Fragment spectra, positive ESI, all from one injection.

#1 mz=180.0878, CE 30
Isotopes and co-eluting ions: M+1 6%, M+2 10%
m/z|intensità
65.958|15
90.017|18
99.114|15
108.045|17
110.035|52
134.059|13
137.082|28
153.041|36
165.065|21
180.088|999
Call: Ion C7H10N5O+, likely [M+H]+ of C7H9N5O; structure open. The call may need more than this one scan. Eluted at 227 s.
Peak assignments: 110.035 C4H4N3O+ (C3H6N2 lost); 134.059 C6H6N4+•; 137.082 C6H9N4+ (HNCO lost); 180.088 precursor
Ranked candidates for C7H9N5O [M+H]+: 0.36 CN(C)c1nc2nc[nH]c2c(=O)[nH]1; 0.64 something else

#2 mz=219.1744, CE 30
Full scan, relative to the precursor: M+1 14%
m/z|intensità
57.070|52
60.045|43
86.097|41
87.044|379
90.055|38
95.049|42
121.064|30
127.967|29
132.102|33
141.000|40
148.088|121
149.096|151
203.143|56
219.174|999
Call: By mass alone: 149.096 C10H13O+, 95.049 C6H7O+, 57.070 C4H9+. Eluted at 228 s.

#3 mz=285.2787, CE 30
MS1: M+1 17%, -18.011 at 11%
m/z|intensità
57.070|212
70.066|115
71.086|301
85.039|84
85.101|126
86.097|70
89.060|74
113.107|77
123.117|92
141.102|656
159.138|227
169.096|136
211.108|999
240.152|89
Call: By mass alone: 159.138 C9H19O2+, 89.060 C4H9O2+, 85.101 C6H13+, 85.039 C3H5N2O+, 71.086 C5H11+, 70.066 C4H8N+, 57.070 C4H9+. Eluted at 229 s.

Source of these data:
Acquired on: Thermo Scientific Q Exactive Plus
Repository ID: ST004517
